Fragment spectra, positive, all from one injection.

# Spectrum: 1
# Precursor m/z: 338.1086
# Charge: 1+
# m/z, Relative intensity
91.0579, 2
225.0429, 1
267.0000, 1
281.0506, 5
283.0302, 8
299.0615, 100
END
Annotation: Likely siloxane background ion. Confidence 0.95. Elutes at 1.9 min.

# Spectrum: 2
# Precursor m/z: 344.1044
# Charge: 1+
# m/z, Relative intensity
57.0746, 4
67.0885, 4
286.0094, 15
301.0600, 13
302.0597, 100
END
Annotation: Formula candidates: C18H19NO4P+, score 0.34. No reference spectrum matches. Elutes at 1.9 min.

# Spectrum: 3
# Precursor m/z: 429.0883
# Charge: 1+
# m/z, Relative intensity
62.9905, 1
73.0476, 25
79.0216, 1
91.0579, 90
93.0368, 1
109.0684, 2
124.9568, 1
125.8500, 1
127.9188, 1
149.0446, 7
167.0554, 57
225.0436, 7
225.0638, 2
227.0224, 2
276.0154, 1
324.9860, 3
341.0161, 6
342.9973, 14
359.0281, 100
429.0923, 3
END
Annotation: Likely siloxane background ion. Confidence 0.95. Elutes at 1.9 min.

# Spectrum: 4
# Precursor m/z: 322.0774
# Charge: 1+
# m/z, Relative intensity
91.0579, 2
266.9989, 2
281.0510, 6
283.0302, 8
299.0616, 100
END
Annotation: Likely siloxane background ion. Confidence 0.95. Elutes at 1.9 min.

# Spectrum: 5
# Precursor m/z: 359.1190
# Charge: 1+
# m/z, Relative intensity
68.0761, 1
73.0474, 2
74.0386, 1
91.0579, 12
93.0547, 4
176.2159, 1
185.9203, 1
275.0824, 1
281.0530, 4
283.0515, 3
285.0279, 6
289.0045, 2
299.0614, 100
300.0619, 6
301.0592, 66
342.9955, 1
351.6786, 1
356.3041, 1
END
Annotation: Likely siloxane background ion. Confidence 0.95. Elutes at 1.9 min.

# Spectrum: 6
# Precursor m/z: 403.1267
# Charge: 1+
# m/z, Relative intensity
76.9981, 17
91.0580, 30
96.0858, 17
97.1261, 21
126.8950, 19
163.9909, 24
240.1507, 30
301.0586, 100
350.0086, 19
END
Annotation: Tentative composition C21H20N2NaO5+. A better scan would help confirm this. Elutes at 2.0 min.

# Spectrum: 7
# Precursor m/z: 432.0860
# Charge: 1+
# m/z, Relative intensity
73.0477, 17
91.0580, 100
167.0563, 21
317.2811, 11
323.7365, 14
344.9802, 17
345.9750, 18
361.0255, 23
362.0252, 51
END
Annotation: Formula candidates: C19H18N3O7S+, score 0.39. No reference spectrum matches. Elutes at 2.0 min.

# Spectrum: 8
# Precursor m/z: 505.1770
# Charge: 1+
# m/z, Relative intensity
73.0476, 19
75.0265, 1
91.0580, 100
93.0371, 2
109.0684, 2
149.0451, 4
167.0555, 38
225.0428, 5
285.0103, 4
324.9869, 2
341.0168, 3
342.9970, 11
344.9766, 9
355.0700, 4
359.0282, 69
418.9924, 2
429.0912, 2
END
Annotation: Likely siloxane background ion. Confidence 0.95. Elutes at 2.0 min.

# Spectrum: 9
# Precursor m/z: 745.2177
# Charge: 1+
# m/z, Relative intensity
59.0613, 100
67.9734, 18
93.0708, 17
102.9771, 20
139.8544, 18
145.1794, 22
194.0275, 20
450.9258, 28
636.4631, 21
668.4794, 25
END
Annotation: Formula: undetermined. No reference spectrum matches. Elutes at 2.0 min.

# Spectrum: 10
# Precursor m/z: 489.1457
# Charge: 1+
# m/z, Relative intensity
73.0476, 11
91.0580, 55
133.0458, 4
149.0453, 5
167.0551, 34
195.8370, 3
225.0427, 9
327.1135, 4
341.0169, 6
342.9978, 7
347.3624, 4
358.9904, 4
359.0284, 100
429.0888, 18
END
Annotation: Likely siloxane background ion. Confidence 0.95. Elutes at 2.0 min.

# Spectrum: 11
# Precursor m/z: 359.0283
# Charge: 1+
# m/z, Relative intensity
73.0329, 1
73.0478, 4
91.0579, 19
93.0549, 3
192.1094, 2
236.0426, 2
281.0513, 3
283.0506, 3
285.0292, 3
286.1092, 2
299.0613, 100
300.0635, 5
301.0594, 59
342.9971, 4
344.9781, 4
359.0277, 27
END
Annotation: Likely siloxane background ion. Confidence 0.95. The spectrum may be mixed. Elutes at 2.0 min.

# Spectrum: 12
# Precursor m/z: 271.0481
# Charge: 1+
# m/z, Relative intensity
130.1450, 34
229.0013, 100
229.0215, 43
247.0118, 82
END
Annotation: Precursor loses C3H6 to 229.0013. Tentative composition C11H12ClN2O4+. Another ion of the same compound would help confirm this. Some main peaks are unassigned, so the spectrum may be mixed. Elutes at 2.0 min.

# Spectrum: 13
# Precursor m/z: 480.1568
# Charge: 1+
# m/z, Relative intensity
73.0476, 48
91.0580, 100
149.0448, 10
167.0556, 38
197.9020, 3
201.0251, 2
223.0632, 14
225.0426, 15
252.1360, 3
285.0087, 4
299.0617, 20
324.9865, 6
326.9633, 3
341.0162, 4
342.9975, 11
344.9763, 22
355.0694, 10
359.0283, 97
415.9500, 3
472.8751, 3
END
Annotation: Likely siloxane background ion. Confidence 0.95. Elutes at 2.0 min.

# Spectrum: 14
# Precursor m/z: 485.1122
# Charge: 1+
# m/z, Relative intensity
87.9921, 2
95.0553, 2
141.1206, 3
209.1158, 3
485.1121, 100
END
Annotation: The ion is C23H21F3N2NaO3S+. Another ion of the same compound would help confirm this. Elutes at 2.0 min.

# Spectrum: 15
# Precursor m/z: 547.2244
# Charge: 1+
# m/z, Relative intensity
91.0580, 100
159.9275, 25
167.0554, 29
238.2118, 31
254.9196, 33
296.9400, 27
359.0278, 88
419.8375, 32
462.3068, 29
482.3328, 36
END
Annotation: Likely siloxane background ion. A better scan would help confirm this. Confidence 0.93. Elutes at 2.0 min.

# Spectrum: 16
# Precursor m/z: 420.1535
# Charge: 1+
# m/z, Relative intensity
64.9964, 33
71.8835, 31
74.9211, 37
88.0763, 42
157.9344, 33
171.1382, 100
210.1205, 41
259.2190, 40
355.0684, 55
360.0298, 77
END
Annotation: Tentative composition C21H23N3NaO5+. Another ion of the same compound would help confirm this. Some main peaks are unassigned, so the spectrum may be mixed. Elutes at 2.0 min.

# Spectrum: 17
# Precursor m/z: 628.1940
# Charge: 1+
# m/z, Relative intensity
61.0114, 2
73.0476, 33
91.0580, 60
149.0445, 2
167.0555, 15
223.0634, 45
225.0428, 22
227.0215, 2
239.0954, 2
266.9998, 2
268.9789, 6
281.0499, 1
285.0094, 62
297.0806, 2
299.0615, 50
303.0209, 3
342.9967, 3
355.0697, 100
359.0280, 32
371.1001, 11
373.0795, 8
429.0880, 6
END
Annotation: Likely siloxane background ion. Confidence 0.95. Elutes at 2.0 min.

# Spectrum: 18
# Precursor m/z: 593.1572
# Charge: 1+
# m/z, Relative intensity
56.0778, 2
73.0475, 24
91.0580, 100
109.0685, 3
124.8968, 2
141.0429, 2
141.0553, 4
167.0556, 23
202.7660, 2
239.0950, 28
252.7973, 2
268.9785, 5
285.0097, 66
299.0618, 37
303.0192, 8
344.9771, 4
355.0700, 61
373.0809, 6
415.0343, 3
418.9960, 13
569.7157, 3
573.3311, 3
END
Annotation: Likely siloxane background ion. Confidence 0.95. Elutes at 2.0 min.

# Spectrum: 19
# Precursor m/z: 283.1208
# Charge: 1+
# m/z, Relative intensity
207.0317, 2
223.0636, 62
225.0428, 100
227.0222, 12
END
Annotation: Likely siloxane background ion. Confidence 0.95. Elutes at 2.1 min.

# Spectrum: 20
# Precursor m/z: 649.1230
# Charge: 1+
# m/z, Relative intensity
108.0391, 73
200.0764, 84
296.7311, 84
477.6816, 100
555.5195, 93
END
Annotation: Likely inorganic or metal-containing ion. Confidence 0.65. Elutes at 2.1 min.

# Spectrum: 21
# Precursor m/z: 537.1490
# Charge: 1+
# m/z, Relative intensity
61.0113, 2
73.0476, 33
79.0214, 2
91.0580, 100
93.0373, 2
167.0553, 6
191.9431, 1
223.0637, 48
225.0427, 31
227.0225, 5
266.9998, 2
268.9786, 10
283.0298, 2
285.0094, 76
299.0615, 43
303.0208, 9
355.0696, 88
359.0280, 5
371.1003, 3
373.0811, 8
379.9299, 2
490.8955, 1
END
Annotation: Likely siloxane background ion. Confidence 0.95. Elutes at 2.1 min.

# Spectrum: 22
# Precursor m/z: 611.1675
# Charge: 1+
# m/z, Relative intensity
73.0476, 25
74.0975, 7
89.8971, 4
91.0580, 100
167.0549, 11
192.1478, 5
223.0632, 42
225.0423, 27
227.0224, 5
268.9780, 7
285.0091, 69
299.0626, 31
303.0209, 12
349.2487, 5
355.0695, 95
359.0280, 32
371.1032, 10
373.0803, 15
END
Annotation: Likely siloxane background ion. Confidence 0.95. Elutes at 2.1 min.

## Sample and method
Species: Homo sapiens
Mass spectrometer: Thermo Scientific Q Exactive Orbitrap
Study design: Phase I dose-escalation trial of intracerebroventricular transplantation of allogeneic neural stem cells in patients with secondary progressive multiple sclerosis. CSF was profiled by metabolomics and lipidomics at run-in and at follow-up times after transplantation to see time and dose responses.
Sample: method: lipidomics positive mode; material: cerebrospinal fluid; time: 12 months after transplantation; clinical group: secondary progressive multiple sclerosis; treatment: intracerebroventricular transplantation of allogeneic neural stem cells
Study: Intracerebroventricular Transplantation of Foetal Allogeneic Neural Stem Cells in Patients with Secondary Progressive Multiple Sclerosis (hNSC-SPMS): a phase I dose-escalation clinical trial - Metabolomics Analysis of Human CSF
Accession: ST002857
